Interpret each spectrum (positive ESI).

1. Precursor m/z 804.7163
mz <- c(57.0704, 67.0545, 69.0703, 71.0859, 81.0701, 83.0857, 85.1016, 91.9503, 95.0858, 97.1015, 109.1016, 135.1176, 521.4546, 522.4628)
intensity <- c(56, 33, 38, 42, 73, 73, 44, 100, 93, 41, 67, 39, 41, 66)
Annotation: The ion is C51H95O6+. Likely class: Glycerolipids. What was isolated is the M+1 isotope of that ion. Confidence 0.94. tR 20.2 min. Collision energy 27.5.

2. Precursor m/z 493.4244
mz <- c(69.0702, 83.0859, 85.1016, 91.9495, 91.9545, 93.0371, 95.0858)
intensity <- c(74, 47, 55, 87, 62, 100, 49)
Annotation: Best ion formula, uncertain: C31H57O4+. Some main peaks are unassigned, so the spectrum may be mixed. tR 20.2 min. Collision energy 27.5.

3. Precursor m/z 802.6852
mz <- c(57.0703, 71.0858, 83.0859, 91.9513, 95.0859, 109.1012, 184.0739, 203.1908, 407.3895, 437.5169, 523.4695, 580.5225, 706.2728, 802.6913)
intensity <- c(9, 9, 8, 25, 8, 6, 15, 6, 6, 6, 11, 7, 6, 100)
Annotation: Fragments with one fitting formula: 95.0859 C7H11+, 83.0859 C6H11+, 71.0858 C5H11+, 57.0703 C4H9+. tR 20.2 min. Collision energy 27.5.

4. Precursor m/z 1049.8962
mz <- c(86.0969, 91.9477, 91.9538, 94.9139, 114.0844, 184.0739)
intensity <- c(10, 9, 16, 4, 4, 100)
label <- c("C5H12N+", NA, NA, NA, NA, "C5H15NO4P+")
Annotation: Best ion formula, uncertain: C63H122N2O7P+. Confidence 0.61. tR 20.4 min. Collision energy 27.5.

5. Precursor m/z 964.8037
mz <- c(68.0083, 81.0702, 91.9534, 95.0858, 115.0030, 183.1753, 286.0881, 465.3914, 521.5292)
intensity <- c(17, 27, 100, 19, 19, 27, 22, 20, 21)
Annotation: Fragments with one fitting formula: 115.0030 C4H3O4+, 95.0858 C7H11+, 81.0702 C6H9+. tR 20.5 min. Collision energy 27.5.

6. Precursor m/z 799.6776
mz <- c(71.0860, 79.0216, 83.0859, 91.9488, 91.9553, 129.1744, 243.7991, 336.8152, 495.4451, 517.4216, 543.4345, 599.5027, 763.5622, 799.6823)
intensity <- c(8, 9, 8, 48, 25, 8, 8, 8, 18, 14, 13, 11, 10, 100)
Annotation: The ion is C49H92NaO6+. This ion alone may not settle the call. tR 20.5 min. Collision energy 27.5.

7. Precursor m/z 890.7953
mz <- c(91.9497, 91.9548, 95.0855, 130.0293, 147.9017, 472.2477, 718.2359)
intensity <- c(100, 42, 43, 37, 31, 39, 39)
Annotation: Best ion formula, uncertain: C56H106NO6+. What was isolated is the M+2 isotope of that ion. tR 20.7 min. Collision energy 27.5.

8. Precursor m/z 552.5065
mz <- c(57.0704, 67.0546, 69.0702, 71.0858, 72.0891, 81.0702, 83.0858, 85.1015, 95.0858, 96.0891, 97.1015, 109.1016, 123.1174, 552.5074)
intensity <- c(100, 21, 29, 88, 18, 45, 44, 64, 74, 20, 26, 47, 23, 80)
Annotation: Best ion formula, uncertain: C35H67O4+. tR 20.7 min. Collision energy 27.5.

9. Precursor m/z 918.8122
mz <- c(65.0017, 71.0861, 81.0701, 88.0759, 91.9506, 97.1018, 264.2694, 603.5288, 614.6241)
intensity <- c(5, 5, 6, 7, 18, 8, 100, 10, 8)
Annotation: Fragments with one fitting formula: 97.1018 C7H13+, 88.0759 C4H10NO+, 81.0701 C6H9+, 71.0861 C5H11+. tR 20.8 min. Collision energy 27.5.

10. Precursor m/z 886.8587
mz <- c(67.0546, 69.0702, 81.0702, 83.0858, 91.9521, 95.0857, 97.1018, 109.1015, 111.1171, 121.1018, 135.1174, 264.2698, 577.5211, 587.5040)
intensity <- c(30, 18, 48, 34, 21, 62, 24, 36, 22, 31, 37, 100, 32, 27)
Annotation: Fragments with one fitting formula: 135.1174 C10H15+, 121.1018 C9H13+, 111.1171 C8H15+, 109.1015 C8H13+, 97.1018 C7H13+, 95.0857 C7H11+, 83.0858 C6H11+, 81.0702 C6H9+, 69.0702 C5H9+, 67.0546 C5H7+. The spectrum may be mixed. tR 20.9 min. Collision energy 27.5.

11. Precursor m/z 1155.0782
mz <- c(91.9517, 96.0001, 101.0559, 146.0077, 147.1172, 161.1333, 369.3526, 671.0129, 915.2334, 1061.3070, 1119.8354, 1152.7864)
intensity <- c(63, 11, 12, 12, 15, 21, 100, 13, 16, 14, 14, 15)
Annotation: Fragments with one fitting formula: 161.1333 C12H17+, 147.1172 C11H15+. tR 21.2 min. Collision energy 27.5.

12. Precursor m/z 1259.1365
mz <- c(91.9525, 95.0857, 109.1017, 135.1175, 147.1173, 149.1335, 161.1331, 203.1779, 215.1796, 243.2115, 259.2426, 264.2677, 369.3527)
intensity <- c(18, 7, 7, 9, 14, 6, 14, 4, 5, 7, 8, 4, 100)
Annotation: Fragments with one fitting formula: 161.1331 C12H17+, 149.1335 C11H17+, 147.1173 C11H15+, 135.1175 C10H15+, 109.1017 C8H13+, 95.0857 C7H11+. tR 21.2 min. Collision energy 27.5.

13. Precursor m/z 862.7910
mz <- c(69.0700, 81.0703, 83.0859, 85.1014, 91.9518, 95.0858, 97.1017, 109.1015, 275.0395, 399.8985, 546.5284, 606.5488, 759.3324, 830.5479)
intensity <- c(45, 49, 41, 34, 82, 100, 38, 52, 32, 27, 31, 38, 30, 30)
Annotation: Best ion formula, uncertain: C55H105O6+. tR 21.4 min. Collision energy 27.5.

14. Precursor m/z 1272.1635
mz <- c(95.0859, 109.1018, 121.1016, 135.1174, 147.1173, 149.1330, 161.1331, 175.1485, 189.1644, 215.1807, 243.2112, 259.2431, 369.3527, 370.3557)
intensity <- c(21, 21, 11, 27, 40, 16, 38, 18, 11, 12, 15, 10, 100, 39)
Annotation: Fragments with one fitting formula: 161.1331 C12H17+, 149.1330 C11H17+, 147.1173 C11H15+, 135.1174 C10H15+, 121.1016 C9H13+, 109.1018 C8H13+, 95.0859 C7H11+. tR 21.5 min. Collision energy 27.5.

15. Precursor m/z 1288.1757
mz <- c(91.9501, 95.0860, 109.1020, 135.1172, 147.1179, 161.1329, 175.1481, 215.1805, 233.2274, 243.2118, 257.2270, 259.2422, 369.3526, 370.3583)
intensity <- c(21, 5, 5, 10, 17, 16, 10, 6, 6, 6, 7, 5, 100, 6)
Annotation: Fragments with one fitting formula: 161.1329 C12H17+, 147.1179 C11H15+, 135.1172 C10H15+, 109.1020 C8H13+, 95.0860 C7H11+. tR 21.6 min. Collision energy 27.5.

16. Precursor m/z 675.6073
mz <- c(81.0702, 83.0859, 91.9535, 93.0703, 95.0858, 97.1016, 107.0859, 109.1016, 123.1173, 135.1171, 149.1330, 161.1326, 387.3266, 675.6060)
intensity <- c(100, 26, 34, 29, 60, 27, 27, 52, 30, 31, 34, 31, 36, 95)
label <- c("C6H9+", "C6H11+", NA, "C7H9+", "C7H11+", "C7H13+", "C8H11+", "C8H13+", "C9H15+", "C10H15+", "C11H17+", "C12H17+", "C26H43O2+", "C47H79O2+ precursor")
Annotation: Probably CE 20:3, C47H78O2, as [M+H]+. This ion alone may not settle the call. Confidence 0.86. tR 21.7 min. Collision energy 27.5.

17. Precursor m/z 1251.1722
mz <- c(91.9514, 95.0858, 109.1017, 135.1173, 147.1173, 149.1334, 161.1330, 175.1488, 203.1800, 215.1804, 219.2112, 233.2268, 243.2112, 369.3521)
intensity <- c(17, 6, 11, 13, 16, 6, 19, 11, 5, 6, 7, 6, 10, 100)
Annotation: Fragments with one fitting formula: 161.1330 C12H17+, 149.1334 C11H17+, 147.1173 C11H15+, 135.1173 C10H15+, 109.1017 C8H13+, 95.0858 C7H11+. tR 21.8 min. Collision energy 27.5.

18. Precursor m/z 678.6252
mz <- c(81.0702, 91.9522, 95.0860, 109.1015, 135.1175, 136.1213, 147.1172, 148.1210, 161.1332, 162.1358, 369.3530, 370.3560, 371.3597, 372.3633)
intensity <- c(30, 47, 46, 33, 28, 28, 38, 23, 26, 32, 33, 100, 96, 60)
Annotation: Fragments with one fitting formula: 161.1332 C12H17+, 147.1172 C11H15+, 135.1175 C10H15+, 109.1015 C8H13+, 95.0860 C7H11+, 81.0702 C6H9+. tR 21.8 min. Collision energy 27.5.

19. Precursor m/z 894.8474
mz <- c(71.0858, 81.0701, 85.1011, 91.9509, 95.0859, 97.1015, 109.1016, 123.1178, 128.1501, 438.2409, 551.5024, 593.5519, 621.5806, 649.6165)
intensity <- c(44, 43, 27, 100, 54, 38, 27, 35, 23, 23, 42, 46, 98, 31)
label <- c("C5H11+", "C6H9+", "C6H13+", NA, "C7H11+", "C7H13+", "C8H13+", "C9H15+", NA, NA, "C35H67O4+", "C38H73O4+", "C40H77O4+", "C42H81O4+")
Annotation: The ion is C56H112NO6+. Likely class: Glycerolipids. Confidence 1.00. tR 21.8 min. Collision energy 27.5.

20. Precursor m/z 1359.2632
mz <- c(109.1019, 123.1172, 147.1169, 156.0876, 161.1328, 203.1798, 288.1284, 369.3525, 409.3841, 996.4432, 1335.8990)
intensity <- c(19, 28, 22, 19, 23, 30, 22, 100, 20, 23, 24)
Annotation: Fragments with one fitting formula: 161.1328 C12H17+, 123.1172 C9H15+, 109.1019 C8H13+. tR 21.9 min. Collision energy 27.5.

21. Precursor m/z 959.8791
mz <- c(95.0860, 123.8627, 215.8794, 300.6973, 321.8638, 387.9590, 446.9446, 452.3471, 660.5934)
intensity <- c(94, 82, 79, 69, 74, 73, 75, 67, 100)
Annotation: Best ion formula, uncertain: C61H116NO6+. What was isolated is the M+1 isotope of that ion. tR 21.9 min. Collision energy 27.5.

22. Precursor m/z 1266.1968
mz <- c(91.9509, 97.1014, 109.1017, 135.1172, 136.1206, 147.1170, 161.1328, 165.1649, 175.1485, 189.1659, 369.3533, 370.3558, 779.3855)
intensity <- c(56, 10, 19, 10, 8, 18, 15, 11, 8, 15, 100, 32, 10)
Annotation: Fragments with one fitting formula: 165.1649 C12H21+, 161.1328 C12H17+, 135.1172 C10H15+, 109.1017 C8H13+, 97.1014 C7H13+. tR 22.1 min. Collision energy 27.5.

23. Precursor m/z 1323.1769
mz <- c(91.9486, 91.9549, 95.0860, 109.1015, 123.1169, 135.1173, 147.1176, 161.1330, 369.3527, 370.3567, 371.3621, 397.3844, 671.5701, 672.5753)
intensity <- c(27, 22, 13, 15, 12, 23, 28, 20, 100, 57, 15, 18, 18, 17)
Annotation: Fragments with one fitting formula: 161.1330 C12H17+, 147.1176 C11H15+, 135.1173 C10H15+, 109.1015 C8H13+, 95.0860 C7H11+. The spectrum may be mixed. tR 22.1 min. Collision energy 27.5.

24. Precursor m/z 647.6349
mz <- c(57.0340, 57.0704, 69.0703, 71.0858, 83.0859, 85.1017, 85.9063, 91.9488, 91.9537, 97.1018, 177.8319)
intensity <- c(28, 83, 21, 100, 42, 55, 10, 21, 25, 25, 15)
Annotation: Tentative formulas, best first: C43H83O3+ (74% of fragment height). If right, neutral C43H82O3, [M+H]+. If C43H83O3+: assigned ions: 97.1018 C7H13+, 85.1017 C6H13+, 83.0859 C6H11+, 71.0858 C5H11+, 69.0703 C5H9+, 57.0704 C4H9+, 57.0340 C3H5O+. tR 22.2 min. Collision energy 27.5.

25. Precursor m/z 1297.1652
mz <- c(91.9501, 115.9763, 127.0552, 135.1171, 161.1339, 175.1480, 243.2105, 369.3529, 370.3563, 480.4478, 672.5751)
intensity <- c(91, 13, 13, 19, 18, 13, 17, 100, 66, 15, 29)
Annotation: Fragments with one fitting formula: 161.1339 C12H17+, 127.0552 C10H7+. The spectrum may be mixed. tR 22.2 min. Collision energy 27.5.

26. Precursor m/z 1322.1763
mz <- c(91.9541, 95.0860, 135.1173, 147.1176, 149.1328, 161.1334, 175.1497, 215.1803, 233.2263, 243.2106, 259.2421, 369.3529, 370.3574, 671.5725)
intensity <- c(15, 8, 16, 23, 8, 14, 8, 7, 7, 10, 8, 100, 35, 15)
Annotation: Fragments with one fitting formula: 161.1334 C12H17+, 149.1328 C11H17+, 147.1176 C11H15+, 135.1173 C10H15+, 95.0860 C7H11+. The spectrum may be mixed. tR 22.2 min. Collision energy 27.5.

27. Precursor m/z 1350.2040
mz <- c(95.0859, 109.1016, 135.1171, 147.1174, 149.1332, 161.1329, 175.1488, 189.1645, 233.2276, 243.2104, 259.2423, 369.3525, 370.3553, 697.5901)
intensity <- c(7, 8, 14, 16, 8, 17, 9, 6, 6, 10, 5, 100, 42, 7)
label <- c("C7H11+", "C8H13+", "C10H15+", "C11H15+", "C11H17+", "C12H17+", "C13H19+", "C14H21+", "C17H29+", "C18H27+", "C19H31+", "C27H45+", NA, NA)
Annotation: Tentatively the lipid CE 20:3 (C47H78O2, [2M+H]+). This ion alone may not settle the call. Confidence 0.64. The spectrum may be mixed. tR 22.3 min. Collision energy 27.5.

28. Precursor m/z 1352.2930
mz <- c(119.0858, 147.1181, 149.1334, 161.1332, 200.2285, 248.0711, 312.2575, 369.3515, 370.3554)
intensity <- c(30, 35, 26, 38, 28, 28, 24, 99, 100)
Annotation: Fragments with one fitting formula: 161.1332 C12H17+, 149.1334 C11H17+, 147.1181 C11H15+, 119.0858 C9H11+. tR 22.3 min. Collision energy 27.5.

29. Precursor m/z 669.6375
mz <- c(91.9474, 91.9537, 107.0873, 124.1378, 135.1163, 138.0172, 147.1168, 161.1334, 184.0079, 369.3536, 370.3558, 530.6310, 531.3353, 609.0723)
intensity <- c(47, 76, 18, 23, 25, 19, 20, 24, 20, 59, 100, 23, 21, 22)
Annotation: Fragments with one fitting formula: 161.1334 C12H17+, 107.0873 C8H11+. tR 22.4 min. Collision energy 27.5.

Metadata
Sample origin: Mus musculus
Instrument: Thermo Q Exactive Orbitrap
This injection: treatment: dimethyl fumarate; material: blood plasma; medium: linoleic acid-enriched diet; chromatography: Reversed phase; Thermo Acclaim C30 (150 x 2.1mm,3um); sample source: Plasma; diet: LA
Dataset: Diet modulates the protective effects of dimethyl fumarate mediated by the immunometabolic neutrophil receptor HCA2 - Lipidomics
